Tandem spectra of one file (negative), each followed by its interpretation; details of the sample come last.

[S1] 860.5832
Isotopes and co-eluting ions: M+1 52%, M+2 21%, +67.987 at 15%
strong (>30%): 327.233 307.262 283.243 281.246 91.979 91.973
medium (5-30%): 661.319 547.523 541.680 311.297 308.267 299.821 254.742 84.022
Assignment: Best ion formula, uncertain: C49H83NO9P-. RT = 786 s CE 27.5.

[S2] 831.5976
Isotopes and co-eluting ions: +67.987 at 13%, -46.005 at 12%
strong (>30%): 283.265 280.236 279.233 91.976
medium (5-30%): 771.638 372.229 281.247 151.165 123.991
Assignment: Best ion formula, uncertain: C45H85NO10P-. The selected precursor is its M+1 isotope peak. Estimated probability 0.54. RT = 773 s CE 27.5.

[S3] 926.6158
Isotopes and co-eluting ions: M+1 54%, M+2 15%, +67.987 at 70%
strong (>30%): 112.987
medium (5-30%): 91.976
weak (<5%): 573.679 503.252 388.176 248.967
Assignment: Best ion formula, uncertain: C48H90NNaO12P-. Another ion of the same compound would help confirm this. Estimated probability 0.65. RT = 817 s CE 27.5.

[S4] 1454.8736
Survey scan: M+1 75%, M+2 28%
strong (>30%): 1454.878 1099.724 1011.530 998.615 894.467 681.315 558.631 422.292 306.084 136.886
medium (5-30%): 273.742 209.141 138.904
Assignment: [M-H]- of C71H129N3O27; a weak lead is CCCCCCCCCCCCCC=CC(O)C(COC1OC(CO)C(OC2OC(CO)C(OC3OC(CO)C(O)C(O)C3NC(C)=O)C(OC3(C(=O)O)CC(O)C(NC(=O)CO)C(C(O)C(O)CO)O3)C2O)C(O)C1O)NC(=O)CCCCCCCCCCCCCCCCCCCCC or something close to it. Class: Sphingolipids. A better scan would help confirm this. Estimated probability 0.51. RT = 779 s CE 27.5.
Peak assignments: 209.141 C9H21O5-; 306.084 C11H16NO9-; 422.292 C24H40NO5-; 1454.878 C71H128N3O27- precursor
Structure candidates for C71H129N3O27 [M-H]-, most likely first: CCCCCCCCCCCCCC=CC(O)C(COC1OC(CO)C(OC2OC(CO)C(OC3OC(CO)C(O)C(O)C3NC(C)=O)C(OC3(C(=O)O)CC(O)C(NC(=O)CO)C(C(O)C(O)CO)O3)C2O)C(O)C1O)NC(=O)CCCCCCCCCCCCCCCCCCCCC, p=0.12; none of these, p=0.88

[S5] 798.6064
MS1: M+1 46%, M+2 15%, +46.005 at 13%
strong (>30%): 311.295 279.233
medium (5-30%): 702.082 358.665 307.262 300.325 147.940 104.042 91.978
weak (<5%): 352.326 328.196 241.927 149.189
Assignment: Likely formula C45H86NO8P ([M-H]-, ion C45H85NO8P-). Class: Glycerophospholipids. A better scan would help confirm this. Estimated probability 0.91. RT = 819 s CE 27.5.
Peak assignments: 279.233 C18H31O2-; 311.295 C20H39O2-
Structure candidates for C45H86NO8P [M-H]-, most likely first: CCCCCC=CCC=CCCCCCCCCCC(=O)OCC(COP(=O)(O)OCCN(C)C)OC(=O)CCCCCCCCCCCCCCCCC, p=0.24; CCCCCC=CCC=CCCCCCCCCCC(=O)OC(COC(=O)CCCCCCCCCCCCCCCCC)COP(=O)(O)OCCN(C)C, p=0.18; none of these, p=0.58

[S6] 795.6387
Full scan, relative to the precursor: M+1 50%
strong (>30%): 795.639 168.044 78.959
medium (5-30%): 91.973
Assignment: Probably SM 41:3;O2, C46H89N2O6P, as [M-H]-. Estimated probability 0.83. RT = 779 s CE 27.5.
Peak assignments: 78.959 O3P-; 168.044 C4H11NO4P-; 795.639 C46H88N2O6P- precursor

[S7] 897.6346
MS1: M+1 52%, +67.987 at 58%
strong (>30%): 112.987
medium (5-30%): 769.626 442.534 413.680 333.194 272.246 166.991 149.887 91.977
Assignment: Best ion formula, uncertain: C47H91N2NaO10P-. Another ion of the same compound would help confirm this. Estimated probability 0.73. RT = 792 s CE 27.5.
Peak assignments: 166.991 C7H4O3P-

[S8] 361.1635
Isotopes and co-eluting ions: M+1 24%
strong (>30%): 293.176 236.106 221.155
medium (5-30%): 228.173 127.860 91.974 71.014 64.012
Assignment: Likely formula C17H26O4 ([M-H+HCOONa]-, ion C18H26NaO6-). Another ion of the same compound would help confirm this. Estimated probability 0.81. RT = 786 s CE 27.5.
Peak assignments: 71.014 C3H3O2-; 221.155 C14H21O2-; 236.106 C13H16O4-•

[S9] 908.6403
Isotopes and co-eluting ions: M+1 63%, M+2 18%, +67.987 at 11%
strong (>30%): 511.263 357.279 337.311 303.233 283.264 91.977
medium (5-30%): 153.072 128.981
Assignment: Probably PC 42:5, C50H90NO8P, as [M+HCOO]-. Estimated probability 0.77. RT = 786 s CE 27.5.
Peak assignments: 153.072 C12H9-; 283.264 C18H35O2-; 303.233 C20H31O2-; 337.311 C22H41O2-; 357.279 C24H37O2-

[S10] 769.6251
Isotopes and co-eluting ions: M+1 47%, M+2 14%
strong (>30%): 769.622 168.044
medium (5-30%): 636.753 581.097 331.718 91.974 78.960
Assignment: Tentatively the lipid SM 39:2;O2 (C44H87N2O6P, [M-H]-). Estimated probability 0.63. RT = 801 s CE 27.5.
Peak assignments: 78.960 O3P-; 168.044 C4H11NO4P-; 769.622 C44H86N2O6P- precursor

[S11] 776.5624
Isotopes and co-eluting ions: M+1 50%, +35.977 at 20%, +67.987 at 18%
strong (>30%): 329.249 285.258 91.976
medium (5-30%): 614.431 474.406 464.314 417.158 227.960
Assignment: Likely formula C45H80NO7P ([M-H]-, ion C45H79NO7P-). Class: Glycerophospholipids. Estimated probability 0.85. RT = 795 s CE 27.5.
Peak assignments: 285.258 C21H33-; 329.249 C22H33O2-; 464.314 C23H47NO6P-; 474.406 C31H54O3-•; 614.431 C34H63O7P-•

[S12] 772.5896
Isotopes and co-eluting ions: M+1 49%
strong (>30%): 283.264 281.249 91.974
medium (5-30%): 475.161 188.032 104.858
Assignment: Probably PE 38:1, C43H84NO8P, as [M-H]-. A better scan would help confirm this. Estimated probability 0.84. RT = 806 s CE 27.5.
Peak assignments: 281.249 C18H33O2-; 283.264 C18H35O2-

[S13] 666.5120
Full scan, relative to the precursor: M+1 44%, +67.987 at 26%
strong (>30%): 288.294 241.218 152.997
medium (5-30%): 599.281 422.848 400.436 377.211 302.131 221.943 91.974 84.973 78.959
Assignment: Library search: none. Formula candidates: C35H73NO8P-, score 0.25. RT = 795 s CE 27.5.

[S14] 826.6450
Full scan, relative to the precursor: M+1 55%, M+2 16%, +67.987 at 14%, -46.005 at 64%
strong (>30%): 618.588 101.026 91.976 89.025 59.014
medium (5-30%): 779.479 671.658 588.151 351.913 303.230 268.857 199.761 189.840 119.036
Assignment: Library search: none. No formula scored well. Fragments with one fitting formula: 89.025 C3H5O3-, 59.014 C2H3O2-. RT = 792 s CE 27.5.

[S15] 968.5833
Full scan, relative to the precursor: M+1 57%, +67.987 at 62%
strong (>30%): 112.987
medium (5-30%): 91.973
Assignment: Best ion formula, uncertain: C49H86F3NO12P-. Another ion of the same compound would help confirm this. Estimated probability 0.65. RT = 785 s CE 27.5.
Peak assignments: 112.987 C2F3O2-

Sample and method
Sample origin: Mus musculus
MS platform: Thermo Q Exactive Orbitrap
Study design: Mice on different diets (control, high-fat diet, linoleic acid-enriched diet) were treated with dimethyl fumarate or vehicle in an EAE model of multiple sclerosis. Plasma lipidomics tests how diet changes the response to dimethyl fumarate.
Run details: material: blood plasma; medium: control diet; treatment: dimethyl fumarate; diet: ctrl; chromatography: Reversed phase; Thermo Acclaim C30 (150 x 2.1mm,3um)
Data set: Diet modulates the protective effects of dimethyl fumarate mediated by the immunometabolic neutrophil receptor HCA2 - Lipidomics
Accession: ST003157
